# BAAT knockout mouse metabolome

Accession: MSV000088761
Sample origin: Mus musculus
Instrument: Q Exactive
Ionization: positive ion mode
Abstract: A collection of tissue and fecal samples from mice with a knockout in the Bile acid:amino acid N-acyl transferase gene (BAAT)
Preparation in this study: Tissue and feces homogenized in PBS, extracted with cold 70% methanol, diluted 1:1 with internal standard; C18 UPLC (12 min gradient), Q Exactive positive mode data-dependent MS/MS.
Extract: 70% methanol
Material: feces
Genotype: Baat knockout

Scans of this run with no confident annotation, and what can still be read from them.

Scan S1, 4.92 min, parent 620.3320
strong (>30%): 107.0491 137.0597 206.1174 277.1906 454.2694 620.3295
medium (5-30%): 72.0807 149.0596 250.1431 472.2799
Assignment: Ion C35H46N3O7+, likely [M+H]+ of C35H45N3O7; structure open. Estimated probability 0.72.
Peak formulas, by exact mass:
  620.3295: precursor
  472.2799: C26H38N3O5+
  454.2694: C26H36N3O4+
  277.1906: C16H25N2O2+
  250.1431: C14H20NO3+
  206.1174: C12H16NO2+
  149.0596: C9H9O2+
  137.0597: C8H9O2+
  107.0491: C7H7O+
  72.0807: C4H10N+
Candidates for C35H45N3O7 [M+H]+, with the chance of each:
  COc1cc(CCC(=O)NCCCCN(CCCNC(=O)CCc2ccc(O)cc2)C(=O)CCc2ccc(O)cc2)ccc1O (in silico) (0.11)
  COc1cc(CCC(=O)N(CCCCNC(=O)CCc2ccc(O)cc2)CCCNC(=O)CCc2ccc(O)cc2)ccc1O (in silico) (0.03)
  other (0.86)

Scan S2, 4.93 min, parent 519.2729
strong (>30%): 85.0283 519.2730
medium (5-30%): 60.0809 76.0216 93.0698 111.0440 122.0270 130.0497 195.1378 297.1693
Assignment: Small ions: 130.0497 C5H8NO3+, 111.0440 C6H7O2+, 93.0698 C7H9+, 85.0283 C4H5O2+, 60.0809 C3H10N+. Often a marker: 85.0283 (the acylcarnitine marker); isomers are possible. Formula candidates: C24H43N2O8S+, score 0.18.

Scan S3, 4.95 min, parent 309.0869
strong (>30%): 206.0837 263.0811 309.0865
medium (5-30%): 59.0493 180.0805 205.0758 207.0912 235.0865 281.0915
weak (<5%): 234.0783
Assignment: Likely Flazin, O=C(O)c1cc2c([nH]c3ccccc32)c(-c2ccc(CO)o2)n1 (C17H12N2O4, [M+H]+). Likely class: Harmala alkaloids. Estimated probability 0.71.
Peak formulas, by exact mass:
  309.0865: precursor
  281.0915: C16H13N2O3+
  263.0811: C16H11N2O2+
  235.0865: C15H11N2O+
  207.0912: C14H11N2+
  206.0837: C14H10N2+•
  205.0758: C14H9N2+
  180.0805: C13H10N+
Candidates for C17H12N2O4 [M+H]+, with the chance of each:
  Flazin, O=C(O)c1cc2c([nH]c3ccccc32)c(-c2ccc(CO)o2)n1 (0.71)
  other (0.29)

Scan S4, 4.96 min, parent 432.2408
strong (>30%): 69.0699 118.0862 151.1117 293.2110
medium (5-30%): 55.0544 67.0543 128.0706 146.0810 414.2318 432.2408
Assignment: Best ion formula, uncertain: C21H38NO6S+. Estimated probability 0.64.
Peak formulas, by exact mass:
  432.2408: precursor
  414.2318: C21H36NO5S+
  293.2110: C18H29O3+
  151.1117: C10H15O+
  146.0810: C6H12NO3+
  128.0706: C6H10NO2+
  118.0862: C5H12NO2+
  69.0699: C5H9+
  67.0543: C5H7+
  55.0544: C4H7+

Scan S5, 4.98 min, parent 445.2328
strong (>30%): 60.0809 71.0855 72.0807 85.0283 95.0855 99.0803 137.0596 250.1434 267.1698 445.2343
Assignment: Ion C24H33N2O6+, likely [M+H]+ of C24H32N2O6; structure open. Estimated probability 0.83.
Peak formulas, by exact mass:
  445.2343: precursor
  267.1698: C14H23N2O3+
  250.1434: C14H20NO3+
  137.0596: C8H9O2+
  99.0803: C6H11O+
  95.0855: C7H11+
  85.0283: C4H5O2+
  72.0807: C4H10N+
  71.0855: C5H11+
  60.0809: C3H10N+
Candidates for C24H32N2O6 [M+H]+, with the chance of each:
  JBIR-94, COc1cc(CCC(=O)NCCCCNC(=O)CCc2ccc(O)c(OC)c2)ccc1O (0.45)
  COc1ccc(CCC(=O)NCCCCNC(=O)CCc2ccc(OC)c(O)c2)cc1O (in silico) (0.04)
  other (0.51)

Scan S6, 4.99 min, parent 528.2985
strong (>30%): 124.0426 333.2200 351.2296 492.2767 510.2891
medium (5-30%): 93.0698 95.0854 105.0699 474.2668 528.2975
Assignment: Ion C27H46NO7S+, likely [M+H]+ of C27H45NO7S; structure open. Likely class: Steroids and steroid derivatives. Estimated probability 0.82.
Peak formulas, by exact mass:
  528.2975: precursor
  510.2891: C27H44NO6S+
  492.2767: C27H42NO5S+
  474.2668: C27H40NO4S+
  333.2200: C24H29O+
  124.0426: C3H10NO2S+
  105.0699: C8H9+
  95.0854: C7H11+
  93.0698: C7H9+

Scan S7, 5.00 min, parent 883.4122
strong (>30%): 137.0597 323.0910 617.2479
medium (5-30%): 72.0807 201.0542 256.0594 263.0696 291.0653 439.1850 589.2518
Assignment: Small ions: 72.0807 C4H10N+.

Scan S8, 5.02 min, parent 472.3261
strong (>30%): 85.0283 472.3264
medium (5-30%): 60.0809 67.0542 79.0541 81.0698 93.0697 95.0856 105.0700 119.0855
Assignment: Ion C25H46NO7+, likely [M+H]+ of C25H45NO7; structure open. Likely class: Fatty Acyls. Estimated probability 0.95.
Peak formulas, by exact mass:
  472.3264: precursor
  119.0855: C9H11+
  105.0700: C8H9+
  95.0856: C7H11+
  93.0697: C7H9+
  85.0283: C4H5O2+
  81.0698: C6H9+
  79.0541: C6H7+
  67.0542: C5H7+
  60.0809: C3H10N+

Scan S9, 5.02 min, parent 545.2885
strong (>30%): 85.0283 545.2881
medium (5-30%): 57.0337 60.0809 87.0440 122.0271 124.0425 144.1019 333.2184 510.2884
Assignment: Small ions: 144.1019 C7H14NO2+, 87.0440 C4H7O2+, 85.0283 C4H5O2+, 60.0809 C3H10N+, 57.0337 C3H5O+. Often a marker: 85.0283 (the acylcarnitine marker); isomers are possible. Formula candidates: C26H45N2O8S+, score 0.23.

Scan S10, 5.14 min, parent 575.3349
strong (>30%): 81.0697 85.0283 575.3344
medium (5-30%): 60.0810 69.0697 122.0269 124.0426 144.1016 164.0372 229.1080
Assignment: Small ions: 144.1016 C7H14NO2+, 85.0283 C4H5O2+, 81.0697 C6H9+, 69.0697 C5H9+, 60.0810 C3H10N+. Often a marker: 85.0283 (the acylcarnitine marker); isomers are possible.

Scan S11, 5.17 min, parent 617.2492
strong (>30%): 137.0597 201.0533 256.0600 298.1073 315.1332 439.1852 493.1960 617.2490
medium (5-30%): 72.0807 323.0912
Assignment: Ion C34H37N2O9+, likely [M+H]+ of C34H36N2O9; structure open. Estimated probability 0.82.
Peak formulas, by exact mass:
  617.2490: precursor
  493.1960: C27H29N2O7+
  439.1852: C24H27N2O6+
  323.0912: C19H15O5+
  315.1332: C17H19N2O4+
  298.1073: C17H16NO4+
  256.0600: C14H10NO4+
  137.0597: C8H9O2+
  72.0807: C4H10N+

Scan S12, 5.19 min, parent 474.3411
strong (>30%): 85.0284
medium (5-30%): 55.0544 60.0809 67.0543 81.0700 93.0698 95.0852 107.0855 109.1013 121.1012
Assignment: Formula candidates: C25H48NO7+, score 0.89. If right, neutral C25H47NO7, [M+H]+. If C25H48NO7+: main product ions: 121.1012 C9H13+, 109.1013 C8H13+, 107.0855 C8H11+, 95.0852 C7H11+, 93.0698 C7H9+, 85.0284 C4H5O2+, 81.0700 C6H9+, 67.0543 C5H7+, 60.0809 C3H10N+, 55.0544 C4H7+.

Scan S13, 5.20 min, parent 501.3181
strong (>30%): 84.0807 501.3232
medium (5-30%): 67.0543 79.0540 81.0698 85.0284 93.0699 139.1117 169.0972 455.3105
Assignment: Ion C25H45N2O8+, likely [M+H]+ of C25H44N2O8; structure open. A better scan would help confirm this. Estimated probability 0.72.
Peak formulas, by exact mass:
  455.3105: C24H43N2O6+
  169.0972: C8H13N2O2+
  139.1117: C9H15O+
  93.0699: C7H9+
  85.0284: C4H5O2+
  84.0807: C5H10N+
  81.0698: C6H9+
  79.0540: C6H7+
  67.0543: C5H7+

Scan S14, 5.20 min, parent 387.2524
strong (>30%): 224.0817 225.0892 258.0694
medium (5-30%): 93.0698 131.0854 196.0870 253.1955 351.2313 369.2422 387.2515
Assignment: The ion is C24H35O4+. Some main peaks are unassigned, so the spectrum may be mixed.

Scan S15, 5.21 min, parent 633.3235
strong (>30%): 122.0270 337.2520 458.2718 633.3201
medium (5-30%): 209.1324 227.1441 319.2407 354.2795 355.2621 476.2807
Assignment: Not annotated.
